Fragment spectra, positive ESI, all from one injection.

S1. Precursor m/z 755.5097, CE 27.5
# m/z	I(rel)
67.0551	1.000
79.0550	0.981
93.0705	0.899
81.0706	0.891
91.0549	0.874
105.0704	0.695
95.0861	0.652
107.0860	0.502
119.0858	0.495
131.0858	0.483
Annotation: By mass alone: 131.0858 C10H11+, 119.0858 C9H11+, 107.0860 C8H11+, 105.0704 C8H9+, 95.0861 C7H11+, 93.0705 C7H9+, 91.0549 C7H7+, 81.0706 C6H9+, 79.0550 C6H7+. Commonly read as 91.0549 (benzyl or tropylium), though other structures fit. Formula: undetermined. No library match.

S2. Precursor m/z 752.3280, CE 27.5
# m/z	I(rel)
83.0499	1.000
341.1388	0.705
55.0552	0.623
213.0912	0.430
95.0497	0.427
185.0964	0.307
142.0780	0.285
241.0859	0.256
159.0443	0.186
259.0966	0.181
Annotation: By mass alone: 95.0497 C6H7O+, 83.0499 C5H7O+. Formula: undetermined. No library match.

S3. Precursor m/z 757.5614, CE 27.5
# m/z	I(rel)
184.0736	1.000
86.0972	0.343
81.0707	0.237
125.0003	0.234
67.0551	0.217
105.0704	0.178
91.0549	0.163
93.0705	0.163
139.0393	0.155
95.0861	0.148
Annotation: By mass alone: 139.0393 C7H7O3+, 105.0704 C8H9+, 95.0861 C7H11+, 93.0705 C7H9+, 91.0549 C7H7+, 86.0972 C5H12N+. Commonly read as 91.0549 (benzyl or tropylium), though other structures fit. Formula: undetermined. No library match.

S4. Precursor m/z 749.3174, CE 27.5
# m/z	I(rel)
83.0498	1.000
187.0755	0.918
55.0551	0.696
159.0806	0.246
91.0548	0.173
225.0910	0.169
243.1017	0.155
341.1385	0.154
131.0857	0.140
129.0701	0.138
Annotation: By mass alone: 159.0806 C11H11O+, 131.0857 C10H11+, 129.0701 C10H9+, 91.0548 C7H7+, 83.0498 C5H7O+. Commonly read as 91.0548 (benzyl or tropylium), though other structures fit. Formula: undetermined. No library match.

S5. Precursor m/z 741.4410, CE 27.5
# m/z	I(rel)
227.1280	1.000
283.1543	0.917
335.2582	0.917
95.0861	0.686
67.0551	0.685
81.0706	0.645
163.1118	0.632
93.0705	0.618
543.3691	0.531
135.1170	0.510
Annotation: Likely formula C39H64O13 ([M+H]+, ion C39H65O13+). Estimated probability 0.82.
Peaks:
  543.3691 C33H51O6+
  335.2582 C21H35O3+
  283.1543 C15H23O5+
  227.1280 C12H19O4+
  163.1118 C11H15O+
  135.1170 C10H15+
  95.0861 C7H11+
  93.0705 C7H9+
  81.0706 C6H9+
  67.0551 C5H7+

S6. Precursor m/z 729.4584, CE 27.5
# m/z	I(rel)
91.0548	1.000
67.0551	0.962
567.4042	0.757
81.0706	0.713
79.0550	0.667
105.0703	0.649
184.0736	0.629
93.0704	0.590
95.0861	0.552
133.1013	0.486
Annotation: By mass alone: 133.1013 C10H13+, 105.0703 C8H9+, 95.0861 C7H11+, 93.0704 C7H9+, 91.0548 C7H7+, 81.0706 C6H9+, 79.0550 C6H7+. Commonly read as 91.0548 (benzyl or tropylium), though other structures fit. Formula: undetermined. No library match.

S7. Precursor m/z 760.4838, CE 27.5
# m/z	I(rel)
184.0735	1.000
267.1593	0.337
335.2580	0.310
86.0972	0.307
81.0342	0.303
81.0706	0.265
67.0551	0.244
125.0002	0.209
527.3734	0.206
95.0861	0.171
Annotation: By mass alone: 95.0861 C7H11+, 86.0972 C5H12N+, 81.0706 C6H9+, 81.0342 C5H5O+. Formula: undetermined. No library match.

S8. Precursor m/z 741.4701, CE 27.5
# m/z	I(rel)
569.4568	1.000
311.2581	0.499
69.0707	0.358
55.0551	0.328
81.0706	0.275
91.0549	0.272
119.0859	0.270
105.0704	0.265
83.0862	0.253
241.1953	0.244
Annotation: The ion is C40H70O10P+. Estimated probability 0.96.
Peaks:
  311.2581 C19H35O3+
  241.1953 C18H25+
  119.0859 C9H11+
  105.0704 C8H9+
  91.0549 C7H7+
  83.0862 C6H11+
  81.0706 C6H9+
  69.0707 C5H9+
  55.0551 C4H7+

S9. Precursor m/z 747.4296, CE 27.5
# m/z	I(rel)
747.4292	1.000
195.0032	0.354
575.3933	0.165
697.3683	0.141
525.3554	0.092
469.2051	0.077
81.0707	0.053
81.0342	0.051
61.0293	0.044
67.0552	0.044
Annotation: By mass alone: 81.0342 C5H5O+. Formula: undetermined. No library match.

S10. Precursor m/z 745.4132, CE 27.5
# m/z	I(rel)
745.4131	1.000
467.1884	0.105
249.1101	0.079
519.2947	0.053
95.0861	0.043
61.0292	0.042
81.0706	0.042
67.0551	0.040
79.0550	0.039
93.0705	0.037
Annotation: Likely formula C39H62O12 ([M+Na]+, ion C39H62NaO12+). Estimated probability 0.78.
Peaks:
  745.4131 C39H62NaO12+ (precursor)
  519.2947 C27H44NaO8+
  249.1101 C12H18NaO4+
  95.0861 C7H11+
  93.0705 C7H9+
  81.0706 C6H9+
  79.0550 C6H7+
  67.0551 C5H7+
  61.0292 C2H5O2+

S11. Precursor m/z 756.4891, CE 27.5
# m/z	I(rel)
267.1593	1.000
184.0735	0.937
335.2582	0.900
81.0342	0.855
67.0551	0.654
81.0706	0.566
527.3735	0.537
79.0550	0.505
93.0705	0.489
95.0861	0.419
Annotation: By mass alone: 95.0861 C7H11+, 93.0705 C7H9+, 81.0706 C6H9+, 81.0342 C5H5O+, 79.0550 C6H7+. Formula: undetermined. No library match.

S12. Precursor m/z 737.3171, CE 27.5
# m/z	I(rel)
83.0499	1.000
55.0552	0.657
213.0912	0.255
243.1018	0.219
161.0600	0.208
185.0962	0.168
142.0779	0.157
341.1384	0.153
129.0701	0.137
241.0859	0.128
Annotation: Tentative composition C40H49O13+. Estimated probability 0.57.
Peaks:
  341.1384 C20H21O5+
  243.1018 C15H15O3+
  241.0859 C15H13O3+
  213.0912 C14H13O2+
  185.0962 C13H13O+
  161.0600 C10H9O2+
  142.0779 C11H10+•
  129.0701 C10H9+
  83.0499 C5H7O+
  55.0552 C4H7+

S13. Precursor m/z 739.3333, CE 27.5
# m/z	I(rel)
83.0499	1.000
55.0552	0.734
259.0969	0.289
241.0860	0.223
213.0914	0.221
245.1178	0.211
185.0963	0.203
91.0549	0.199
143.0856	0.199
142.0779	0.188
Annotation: By mass alone: 143.0856 C11H11+, 91.0549 C7H7+, 83.0499 C5H7O+. Commonly read as 91.0549 (benzyl or tropylium), though other structures fit. Formula: undetermined. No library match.

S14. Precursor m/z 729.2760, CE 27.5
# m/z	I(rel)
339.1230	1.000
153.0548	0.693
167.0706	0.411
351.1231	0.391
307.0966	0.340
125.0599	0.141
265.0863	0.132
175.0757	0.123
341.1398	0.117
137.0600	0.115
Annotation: Tentative composition C37H45O15+. Estimated probability 0.83.
Peaks:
  351.1231 C21H19O5+
  341.1398 C20H21O5+
  339.1230 C20H19O5+
  307.0966 C19H15O4+
  265.0863 C17H13O3+
  175.0757 C11H11O2+
  167.0706 C9H11O3+
  153.0548 C8H9O3+
  137.0600 C8H9O2+
  125.0599 C7H9O2+

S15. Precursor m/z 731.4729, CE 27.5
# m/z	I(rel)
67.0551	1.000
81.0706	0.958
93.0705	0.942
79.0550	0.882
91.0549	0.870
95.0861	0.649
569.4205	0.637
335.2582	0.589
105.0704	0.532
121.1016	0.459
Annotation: Tentative composition C42H67O10+. Estimated probability 0.82.
Peaks:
  569.4205 C36H57O5+
  335.2582 C21H35O3+
  121.1016 C9H13+
  105.0704 C8H9+
  95.0861 C7H11+
  93.0705 C7H9+
  91.0549 C7H7+
  81.0706 C6H9+
  79.0550 C6H7+
  67.0551 C5H7+

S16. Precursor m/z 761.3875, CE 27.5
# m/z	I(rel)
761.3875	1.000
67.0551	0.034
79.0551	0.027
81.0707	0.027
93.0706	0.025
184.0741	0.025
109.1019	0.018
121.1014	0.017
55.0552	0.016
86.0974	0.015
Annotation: By mass alone: 121.1014 C9H13+, 109.1019 C8H13+, 93.0706 C7H9+. Formula: undetermined. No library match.

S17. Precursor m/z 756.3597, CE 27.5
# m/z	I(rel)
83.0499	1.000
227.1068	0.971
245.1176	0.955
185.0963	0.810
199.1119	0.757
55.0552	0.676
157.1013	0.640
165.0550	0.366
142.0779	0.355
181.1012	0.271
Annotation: Tentative composition C40H54NO13+. Estimated probability 0.59.
Peaks:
  245.1176 C15H17O3+
  227.1068 C15H15O2+
  199.1119 C14H15O+
  185.0963 C13H13O+
  181.1012 C14H13+
  165.0550 C9H9O3+
  157.1013 C12H13+
  142.0779 C11H10+•
  83.0499 C5H7O+
  55.0552 C4H7+

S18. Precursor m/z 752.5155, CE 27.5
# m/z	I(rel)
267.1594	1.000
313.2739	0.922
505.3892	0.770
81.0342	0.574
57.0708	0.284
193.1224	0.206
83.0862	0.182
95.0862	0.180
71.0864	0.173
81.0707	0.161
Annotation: By mass alone: 95.0862 C7H11+, 83.0862 C6H11+, 81.0342 C5H5O+. Tentative formulas, best first: C38H74NO13+ (score 0.48, explains 60%). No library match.

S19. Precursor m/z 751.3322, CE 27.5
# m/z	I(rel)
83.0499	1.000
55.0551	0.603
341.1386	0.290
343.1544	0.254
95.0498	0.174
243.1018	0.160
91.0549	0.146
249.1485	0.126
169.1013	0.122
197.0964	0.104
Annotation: By mass alone: 169.1013 C13H13+, 95.0498 C6H7O+, 91.0549 C7H7+, 83.0499 C5H7O+. Formula: undetermined. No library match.

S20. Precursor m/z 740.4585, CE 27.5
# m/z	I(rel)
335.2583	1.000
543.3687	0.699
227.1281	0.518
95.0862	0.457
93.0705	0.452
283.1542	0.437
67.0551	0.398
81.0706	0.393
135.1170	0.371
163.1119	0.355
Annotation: Tentative composition C39H66NO12+. Estimated probability 0.64.
Peaks:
  543.3687 C33H51O6+
  335.2583 C21H35O3+
  283.1542 C15H23O5+
  227.1281 C12H19O4+
  163.1119 C11H15O+
  135.1170 C10H15+
  95.0862 C7H11+
  93.0705 C7H9+
  81.0706 C6H9+
  67.0551 C5H7+

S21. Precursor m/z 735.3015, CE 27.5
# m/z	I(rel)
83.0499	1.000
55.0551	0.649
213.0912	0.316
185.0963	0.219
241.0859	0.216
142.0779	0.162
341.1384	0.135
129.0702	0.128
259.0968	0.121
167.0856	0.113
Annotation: By mass alone: 129.0702 C10H9+, 83.0499 C5H7O+. Formula: undetermined. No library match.

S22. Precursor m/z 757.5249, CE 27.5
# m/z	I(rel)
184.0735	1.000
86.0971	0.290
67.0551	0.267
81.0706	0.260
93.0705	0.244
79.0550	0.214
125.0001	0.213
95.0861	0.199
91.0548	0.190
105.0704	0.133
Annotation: By mass alone: 105.0704 C8H9+, 95.0861 C7H11+, 93.0705 C7H9+, 91.0548 C7H7+, 86.0971 C5H12N+, 81.0706 C6H9+. Commonly read as 91.0548 (benzyl or tropylium), though other structures fit. Formula: undetermined. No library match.

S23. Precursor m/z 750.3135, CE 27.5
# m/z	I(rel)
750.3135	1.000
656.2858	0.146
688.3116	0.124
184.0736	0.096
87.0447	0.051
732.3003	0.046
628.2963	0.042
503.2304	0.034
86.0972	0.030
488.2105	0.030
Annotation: By mass alone: 87.0447 C4H7O2+, 86.0972 C5H12N+. Tentative formulas, best first: C40H47F2N3O7P+ (score 0.25, explains 91%). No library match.

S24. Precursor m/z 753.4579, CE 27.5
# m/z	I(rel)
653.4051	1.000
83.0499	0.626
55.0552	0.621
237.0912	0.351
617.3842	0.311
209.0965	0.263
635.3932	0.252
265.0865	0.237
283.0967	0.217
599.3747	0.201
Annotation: Tentative composition C44H65O10+. Estimated probability 0.82.
Peaks:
  653.4051 C39H57O8+
  617.3842 C39H53O6+
  283.0967 C17H15O4+
  265.0865 C17H13O3+
  237.0912 C16H13O2+
  209.0965 C15H13O+
  83.0499 C5H7O+
  55.0552 C4H7+

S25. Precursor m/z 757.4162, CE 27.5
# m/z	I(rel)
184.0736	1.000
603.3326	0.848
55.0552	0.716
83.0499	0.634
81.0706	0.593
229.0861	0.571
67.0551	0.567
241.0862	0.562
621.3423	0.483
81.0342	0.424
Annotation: By mass alone: 83.0499 C5H7O+, 81.0706 C6H9+, 81.0342 C5H5O+. Formula: undetermined. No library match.

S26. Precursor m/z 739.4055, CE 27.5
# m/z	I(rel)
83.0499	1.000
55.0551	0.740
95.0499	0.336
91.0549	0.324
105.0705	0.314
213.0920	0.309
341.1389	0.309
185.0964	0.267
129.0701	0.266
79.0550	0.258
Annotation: By mass alone: 129.0701 C10H9+, 105.0705 C8H9+, 95.0499 C6H7O+, 91.0549 C7H7+, 83.0499 C5H7O+. Commonly read as 91.0549 (benzyl or tropylium), though other structures fit. Formula: undetermined. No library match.

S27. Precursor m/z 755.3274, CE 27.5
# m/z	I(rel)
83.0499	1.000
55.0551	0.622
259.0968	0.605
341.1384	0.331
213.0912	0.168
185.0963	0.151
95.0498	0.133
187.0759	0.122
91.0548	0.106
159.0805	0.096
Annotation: By mass alone: 159.0805 C11H11O+, 95.0498 C6H7O+, 91.0548 C7H7+, 83.0499 C5H7O+. Formula: undetermined. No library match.

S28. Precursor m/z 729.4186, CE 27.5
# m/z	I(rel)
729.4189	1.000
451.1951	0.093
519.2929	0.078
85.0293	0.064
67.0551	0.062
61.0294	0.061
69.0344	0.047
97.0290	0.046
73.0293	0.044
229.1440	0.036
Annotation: By mass alone: 97.0290 C5H5O2+. Formula: undetermined. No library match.

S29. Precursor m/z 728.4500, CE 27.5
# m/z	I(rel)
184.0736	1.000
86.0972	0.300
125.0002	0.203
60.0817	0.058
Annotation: A weak lead: PS 32:4, C38H66NO10P, [M+H]+. Estimated probability 0.67.
Peaks:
  184.0736 C5H15NO4P+
  125.0002 C2H6O4P+
  86.0972 C5H12N+
  60.0817 C3H10N+

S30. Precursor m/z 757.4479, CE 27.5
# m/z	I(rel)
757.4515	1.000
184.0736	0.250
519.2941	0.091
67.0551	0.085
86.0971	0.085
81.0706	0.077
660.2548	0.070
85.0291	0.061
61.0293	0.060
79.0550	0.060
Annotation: By mass alone: 86.0971 C5H12N+, 85.0291 C4H5O2+. Formula: undetermined. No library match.

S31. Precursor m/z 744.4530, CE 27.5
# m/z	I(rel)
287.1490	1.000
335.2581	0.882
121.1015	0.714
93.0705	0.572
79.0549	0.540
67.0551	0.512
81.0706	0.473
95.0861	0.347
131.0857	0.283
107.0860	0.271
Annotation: Likely formula C38H62O13 ([M+NH4]+, ion C38H66NO13+). Estimated probability 0.81.
Peaks:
  335.2581 C21H35O3+
  287.1490 C14H23O6+
  131.0857 C10H11+
  121.1015 C9H13+
  107.0860 C8H11+
  95.0861 C7H11+
  93.0705 C7H9+
  81.0706 C6H9+
  79.0549 C6H7+
  67.0551 C5H7+

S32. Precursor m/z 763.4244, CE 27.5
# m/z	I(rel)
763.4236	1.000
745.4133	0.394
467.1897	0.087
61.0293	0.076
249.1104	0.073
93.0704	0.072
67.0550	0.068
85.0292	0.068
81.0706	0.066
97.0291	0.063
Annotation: By mass alone: 97.0291 C5H5O2+, 93.0704 C7H9+, 85.0292 C4H5O2+, 81.0706 C6H9+. Formula: undetermined. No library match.

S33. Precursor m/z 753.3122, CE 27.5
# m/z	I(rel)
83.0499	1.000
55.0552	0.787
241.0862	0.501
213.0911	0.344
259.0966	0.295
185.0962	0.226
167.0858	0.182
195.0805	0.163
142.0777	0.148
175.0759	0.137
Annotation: Tentative composition C40H49O14+. Estimated probability 0.90.
Peaks:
  259.0966 C15H15O4+
  241.0862 C15H13O3+
  213.0911 C14H13O2+
  195.0805 C14H11O+
  185.0962 C13H13O+
  175.0759 C11H11O2+
  167.0858 C13H11+
  142.0777 C11H10+•
  83.0499 C5H7O+
  55.0552 C4H7+

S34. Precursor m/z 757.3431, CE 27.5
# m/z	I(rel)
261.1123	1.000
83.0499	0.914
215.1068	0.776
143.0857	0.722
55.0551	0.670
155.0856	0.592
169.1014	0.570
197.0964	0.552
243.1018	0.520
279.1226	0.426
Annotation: Tentative composition C40H53O14+. Estimated probability 0.59.
Peaks:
  279.1226 C15H19O5+
  261.1123 C15H17O4+
  243.1018 C15H15O3+
  215.1068 C14H15O2+
  197.0964 C14H13O+
  169.1014 C13H13+
  155.0856 C12H11+
  143.0857 C11H11+
  83.0499 C5H7O+
  55.0551 C4H7+

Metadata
Study organism: Helianthus annuus
Mass spectrometer: Q Exactive
Study: Reference metabolome of Helianthus annuus, several tissues, redundant spectra removed
